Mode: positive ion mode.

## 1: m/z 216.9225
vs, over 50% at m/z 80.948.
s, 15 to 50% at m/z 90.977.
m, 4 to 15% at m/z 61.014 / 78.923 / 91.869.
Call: Reads as inorganic or metal-containing ion. Confidence 0.65. Elutes at 8.1 min.

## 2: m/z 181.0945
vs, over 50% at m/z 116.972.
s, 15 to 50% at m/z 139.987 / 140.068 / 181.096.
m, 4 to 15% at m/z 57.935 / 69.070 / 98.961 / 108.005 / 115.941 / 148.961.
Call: Ion formula probably C7H14N2NaO2+. Much of the strong signal is not assigned to this ion. Elutes at 8.1 min.

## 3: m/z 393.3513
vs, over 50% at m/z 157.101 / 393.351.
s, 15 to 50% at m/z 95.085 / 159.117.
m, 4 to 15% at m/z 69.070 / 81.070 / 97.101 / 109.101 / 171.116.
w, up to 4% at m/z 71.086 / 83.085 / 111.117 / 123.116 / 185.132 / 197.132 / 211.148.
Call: Ion formula probably C29H45+. A better scan would help confirm this. Confidence 0.84. Elutes at 8.1 min.
Peaks: 393.351 = C29H45+ (precursor); 211.148 = C16H19+ loss of C13H26; 197.132 = C15H17+ loss of C14H28; 185.132 = C14H17+; 171.116 = C13H15+; 159.117 = C12H15+; 157.101 = C12H13+; 123.116 = C9H15+; 111.117 = C8H15+; 109.101 = C8H13+; 97.101 = C7H13+; 95.085 = C7H11+; 83.085 = C6H11+; 81.070 = C6H9+; 71.086 = C5H11+; 69.070 = C5H9+

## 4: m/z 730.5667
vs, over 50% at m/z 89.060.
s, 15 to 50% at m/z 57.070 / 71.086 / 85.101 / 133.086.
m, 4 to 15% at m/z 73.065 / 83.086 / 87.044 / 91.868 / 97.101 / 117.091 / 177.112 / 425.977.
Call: Tentatively CCCCCCCCCCCCCCCOCCOCCOCCOCCOCCOCCOCCOCCOCCOCCOCCO or a related isomer (C37H76O12, [M+NH4]+). Class: Organooxygen compounds. Confidence 0.53. Elutes at 8.1 min.
Possible structures for C37H76O12 [M+NH4]+ (probability): CCCCCCCCCCCCCCCOCCOCCOCCOCCOCCOCCOCCOCCOCCOCCOCCO: 33%; none of these: 67%
Peaks: 177.112 = C8H17O4+; 133.086 = C6H13O3+; 117.091 = C6H13O2+; 97.101 = C7H13+; 89.060 = C4H9O2+; 87.044 = C4H7O2+; 85.101 = C6H13+; 83.086 = C6H11+; 73.065 = C4H9O+; 71.086 = C5H11+; 57.070 = C4H9+

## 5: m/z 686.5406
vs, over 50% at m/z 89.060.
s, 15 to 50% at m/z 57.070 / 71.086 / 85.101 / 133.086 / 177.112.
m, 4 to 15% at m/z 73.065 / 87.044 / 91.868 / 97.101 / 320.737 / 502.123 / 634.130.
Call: Tentatively CCCCCCCCCCCCCCCOCCOCCOCCOCCOCCOCCOCCOCCOCCOCCO or a related isomer (C35H72O11, [M+NH4]+). Class: Organooxygen compounds. Confidence 0.52. Elutes at 8.2 min.
Possible structures for C35H72O11 [M+NH4]+ (probability): CCCCCCCCCCCCCCCOCCOCCOCCOCCOCCOCCOCCOCCOCCOCCO: 23%; none of these: 77%
Peaks: 177.112 = C8H17O4+; 133.086 = C6H13O3+; 97.101 = C7H13+; 89.060 = C4H9O2+; 87.044 = C4H7O2+; 85.101 = C6H13+; 73.065 = C4H9O+; 71.086 = C5H11+; 57.070 = C4H9+

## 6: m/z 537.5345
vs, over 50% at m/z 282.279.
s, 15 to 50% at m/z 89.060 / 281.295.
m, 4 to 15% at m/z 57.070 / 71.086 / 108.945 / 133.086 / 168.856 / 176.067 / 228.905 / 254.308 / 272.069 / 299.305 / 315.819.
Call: Tentatively N-[2-(hexadecanoylamino)ethyl]hexadecanamide, CCCCCCCCCCCCCCCC(=O)NCCNC(=O)CCCCCCCCCCCCCCC or a related isomer (C34H68N2O2, [M+H]+). Confidence 0.50. Elutes at 8.3 min.
Possible structures for C34H68N2O2 [M+H]+ (probability): N-[2-(hexadecanoylamino)ethyl]hexadecanamide, CCCCCCCCCCCCCCCC(=O)NCCNC(=O)CCCCCCCCCCCCCCC: 39%; 2-hexyl-N-[2-(2-hexyldecanoylamino)ethyl]decanamide, CCCCCCCCC(CCCCCC)C(=O)NCCNC(=O)C(CCCCCC)CCCCCCCC: 5%; none of these: 56%
Peaks: 299.305 = C18H39N2O+; 282.279 = C18H36NO+; 281.295 = C18H37N2+; 71.086 = C5H11+; 57.070 = C4H9+

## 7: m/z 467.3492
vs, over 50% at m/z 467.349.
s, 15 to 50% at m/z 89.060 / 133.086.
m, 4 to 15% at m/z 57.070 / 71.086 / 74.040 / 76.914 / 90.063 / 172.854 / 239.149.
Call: Ion C29H48NaO3+, likely [M+Na]+ of C29H48O3; structure open. This ion alone may not settle the call. Confidence 0.81. Elutes at 8.4 min.
Peaks: 467.349 = C29H48NaO3+ (precursor); 71.086 = C5H11+; 57.070 = C4H9+

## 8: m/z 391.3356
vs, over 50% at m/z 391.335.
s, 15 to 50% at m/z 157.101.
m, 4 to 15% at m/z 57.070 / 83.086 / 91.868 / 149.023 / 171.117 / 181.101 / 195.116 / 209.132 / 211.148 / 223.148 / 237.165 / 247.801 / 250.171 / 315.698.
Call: Ion formula probably C29H43+. Confidence 0.76. Elutes at 8.4 min.
Peaks: 391.335 = C29H43+ (precursor); 250.171 = C19H22+•; 223.148 = C17H19+ loss of C12H24; 211.148 = C16H19+ loss of C13H24; 209.132 = C16H17+ loss of C13H26; 195.116 = C15H15+ loss of C14H28; 181.101 = C14H13+; 171.117 = C13H15+; 157.101 = C12H13+; 83.086 = C6H11+; 57.070 = C4H9+

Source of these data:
Source given for the study: environmental samples
Acquired on: Q Exactive
Study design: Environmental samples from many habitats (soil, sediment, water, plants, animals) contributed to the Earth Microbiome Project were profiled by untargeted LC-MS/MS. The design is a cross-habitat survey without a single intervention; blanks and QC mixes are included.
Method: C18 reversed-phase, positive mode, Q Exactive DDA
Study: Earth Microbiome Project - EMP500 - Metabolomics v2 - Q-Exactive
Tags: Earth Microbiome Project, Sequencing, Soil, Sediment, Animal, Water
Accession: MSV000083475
